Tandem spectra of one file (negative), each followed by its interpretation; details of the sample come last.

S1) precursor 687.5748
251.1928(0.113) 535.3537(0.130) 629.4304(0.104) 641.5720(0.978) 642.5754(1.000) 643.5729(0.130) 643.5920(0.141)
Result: Reads as inorganic or metal-containing ion. Confidence 0.80. Retention 650 s.

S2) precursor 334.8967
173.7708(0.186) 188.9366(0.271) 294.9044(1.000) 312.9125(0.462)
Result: Reads as inorganic or metal-containing ion. Confidence 0.80. Retention 895 s.

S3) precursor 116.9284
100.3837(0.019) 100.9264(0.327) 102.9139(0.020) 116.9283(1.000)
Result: Reads as inorganic or metal-containing ion. A better scan would help confirm this. Confidence 0.78. Retention 652 s.

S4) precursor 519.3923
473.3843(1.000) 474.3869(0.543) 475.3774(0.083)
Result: The ion is C28H55O8-. A better scan would help confirm this. Confidence 0.96. Retention 626 s.
Fragment ions: 473.3843 = C27H53O6- (loss of CH2O2)

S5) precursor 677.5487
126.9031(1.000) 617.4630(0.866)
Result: Reads as inorganic or metal-containing ion. A better scan would help confirm this. Confidence 0.78. Retention 637 s.

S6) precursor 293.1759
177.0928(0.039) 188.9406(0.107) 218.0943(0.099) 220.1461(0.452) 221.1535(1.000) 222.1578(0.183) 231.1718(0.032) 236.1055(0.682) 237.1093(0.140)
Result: The ion is C17H25O4-. A better scan would help confirm this. Retention 824 s.

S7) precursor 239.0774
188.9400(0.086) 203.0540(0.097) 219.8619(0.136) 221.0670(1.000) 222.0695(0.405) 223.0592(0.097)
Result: C8H15O8-; most likely C8H16O8 as [M-H]-. No structure assigned. A better scan would help confirm this. Confidence 0.78. Retention 820 s.
Fragment ions: 221.0670 = C8H13O7- (loss of H2O)

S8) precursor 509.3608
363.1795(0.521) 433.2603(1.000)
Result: Ion formula probably C27H54ClO6-. Another ion of the same compound would help confirm this. Some main peaks are unassigned, so the spectrum may be mixed. Retention 630 s.

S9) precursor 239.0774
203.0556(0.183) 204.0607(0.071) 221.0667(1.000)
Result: C8H15O8-; most likely C8H16O8 as [M-H]-. No structure assigned. A better scan would help confirm this. Confidence 0.77. Retention 824 s.
Candidates for C8H16O8 [M-H]-, with the chance of each: 3,4,5,6,7,8-hexahydroxyoctanoic acid, O=C(O)CC(O)C(O)C(O)C(O)C(O)CO 0.05 | cyclooctane-1,2,3,4,5,6,7,8-octol, OC1C(O)C(O)C(O)C(O)C(O)C(O)C1O 0.05 | 2,4,5,6,7,8-hexahydroxyoctanoic acid, O=C(O)C(O)CC(O)C(O)C(O)C(O)CO (in silico) 0.03 | something else 0.87
Fragment ions: 203.0556 = C8H11O6- (loss of 2 H2O) | 221.0667 = C8H13O7- (loss of H2O)

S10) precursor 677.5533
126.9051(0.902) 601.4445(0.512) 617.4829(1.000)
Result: Reads as inorganic or metal-containing ion. A better scan would help confirm this. Confidence 0.78. Retention 647 s.

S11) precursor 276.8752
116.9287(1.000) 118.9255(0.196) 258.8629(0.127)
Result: Reads as inorganic or metal-containing ion. Confidence 0.80. Retention 695 s.

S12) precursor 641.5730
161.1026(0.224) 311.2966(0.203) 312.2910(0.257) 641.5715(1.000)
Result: Ion formula probably C39H77O6-. A better scan would help confirm this. Retention 648 s.

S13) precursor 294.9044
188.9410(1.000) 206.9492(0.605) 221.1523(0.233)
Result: Reads as inorganic or metal-containing ion. Confidence 0.80. Retention 895 s.

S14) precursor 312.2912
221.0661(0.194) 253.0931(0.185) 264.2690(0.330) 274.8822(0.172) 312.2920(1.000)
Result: Ion formula probably C19H38NO2-. Retention 645 s.

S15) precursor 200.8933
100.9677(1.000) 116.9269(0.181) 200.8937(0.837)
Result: Reads as inorganic or metal-containing ion. A better scan would help confirm this. Confidence 0.78. Retention 699 s.

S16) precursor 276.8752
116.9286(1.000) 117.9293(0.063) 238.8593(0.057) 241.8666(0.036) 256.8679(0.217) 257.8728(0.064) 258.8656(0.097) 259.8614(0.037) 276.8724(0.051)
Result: Reads as inorganic or metal-containing ion. Confidence 0.80. Retention 700 s.

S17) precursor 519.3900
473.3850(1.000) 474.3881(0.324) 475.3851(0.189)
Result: The ion is C28H55O8-. A better scan would help confirm this. Confidence 0.96. Retention 628 s.
Fragment ions: 473.3850 = C27H53O6- (loss of CH2O2)

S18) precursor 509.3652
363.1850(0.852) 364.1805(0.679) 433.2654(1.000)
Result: Ion formula probably C33H49O4-. A better scan would help confirm this. Some main peaks are unassigned, so the spectrum may be mixed. Retention 634 s.

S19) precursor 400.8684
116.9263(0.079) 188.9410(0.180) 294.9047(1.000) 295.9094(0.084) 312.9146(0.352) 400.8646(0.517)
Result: Reads as inorganic or metal-containing ion. Confidence 0.80. Retention 728 s.

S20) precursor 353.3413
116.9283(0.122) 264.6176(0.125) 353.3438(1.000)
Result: Ion formula probably C23H45O2-. A better scan would help confirm this. Retention 672 s.

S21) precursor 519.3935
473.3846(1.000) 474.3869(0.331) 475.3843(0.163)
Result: Ion formula probably C28H55O8-. Confidence 0.72. Retention 660 s.
Fragment ions: 473.3846 = C27H53O6- (loss of CH2O2)

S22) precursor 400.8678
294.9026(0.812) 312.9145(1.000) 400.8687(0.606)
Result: Reads as inorganic or metal-containing ion. A better scan would help confirm this. Confidence 0.78. Retention 717 s.

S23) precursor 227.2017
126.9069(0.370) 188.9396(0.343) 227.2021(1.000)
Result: Ion formula probably C14H27O2-. Retention 883 s.

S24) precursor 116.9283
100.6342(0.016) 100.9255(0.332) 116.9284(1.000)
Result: Reads as inorganic or metal-containing ion. A better scan would help confirm this. Confidence 0.78. Retention 654 s.

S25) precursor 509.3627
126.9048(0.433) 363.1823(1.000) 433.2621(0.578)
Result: Ion formula probably C33H49O4-. A better scan would help confirm this. Some main peaks are unassigned, so the spectrum may be mixed. Retention 648 s.

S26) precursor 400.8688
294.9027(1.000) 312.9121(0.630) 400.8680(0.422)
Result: Reads as inorganic or metal-containing ion. A better scan would help confirm this. Confidence 0.78. Retention 718 s.

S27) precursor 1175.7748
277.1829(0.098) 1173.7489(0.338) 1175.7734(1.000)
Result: The ion is C73H107O12-. A better scan would help confirm this. Retention 650 s.

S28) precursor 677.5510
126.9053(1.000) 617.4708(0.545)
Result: Ion formula probably C39H78ClO6-. Another ion of the same compound would help confirm this. Some main peaks are unassigned, so the spectrum may be mixed. Retention 643 s.

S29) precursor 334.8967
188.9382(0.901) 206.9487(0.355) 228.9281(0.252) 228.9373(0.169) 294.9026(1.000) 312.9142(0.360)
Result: Reads as inorganic or metal-containing ion. Confidence 0.80. Retention 724 s.

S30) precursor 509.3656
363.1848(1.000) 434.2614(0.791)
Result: Ion formula probably C33H49O4-. A better scan would help confirm this. Some main peaks are unassigned, so the spectrum may be mixed. Retention 626 s.

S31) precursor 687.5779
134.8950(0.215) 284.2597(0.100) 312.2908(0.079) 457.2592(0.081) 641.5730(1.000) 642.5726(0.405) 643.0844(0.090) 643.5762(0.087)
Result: Reads as inorganic or metal-containing ion. Confidence 0.80. Retention 629 s.

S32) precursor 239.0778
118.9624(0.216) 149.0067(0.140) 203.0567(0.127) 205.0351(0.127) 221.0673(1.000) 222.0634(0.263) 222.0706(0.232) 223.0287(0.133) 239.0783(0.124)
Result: C8H15O8-; most likely C8H16O8 as [M-H]-. No structure assigned. A better scan would help confirm this. Confidence 0.77. Retention 652 s.
Candidates for C8H16O8 [M-H]-, with the chance of each: 3,4,5,6,7,8-hexahydroxyoctanoic acid, O=C(O)CC(O)C(O)C(O)C(O)C(O)CO 0.05 | cyclooctane-1,2,3,4,5,6,7,8-octol, OC1C(O)C(O)C(O)C(O)C(O)C(O)C1O 0.05 | 2,4,5,6,7,8-hexahydroxyoctanoic acid, O=C(O)C(O)CC(O)C(O)C(O)C(O)CO (in silico) 0.03 | something else 0.87
Fragment ions: 203.0567 = C8H11O6- (loss of 2 H2O) | 205.0351 = C7H9O7- (loss of CH6O) | 221.0673 = C8H13O7- (loss of H2O) | 239.0783 = precursor

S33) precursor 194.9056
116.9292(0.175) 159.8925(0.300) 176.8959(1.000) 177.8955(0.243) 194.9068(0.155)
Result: Reads as inorganic or metal-containing ion. Confidence 0.80. Retention 719 s.

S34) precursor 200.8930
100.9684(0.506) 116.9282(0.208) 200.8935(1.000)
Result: Reads as inorganic or metal-containing ion. A better scan would help confirm this. Confidence 0.78. Retention 697 s.

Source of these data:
Mass spectrometer: Bruker timsTOF
Run type: blank
Data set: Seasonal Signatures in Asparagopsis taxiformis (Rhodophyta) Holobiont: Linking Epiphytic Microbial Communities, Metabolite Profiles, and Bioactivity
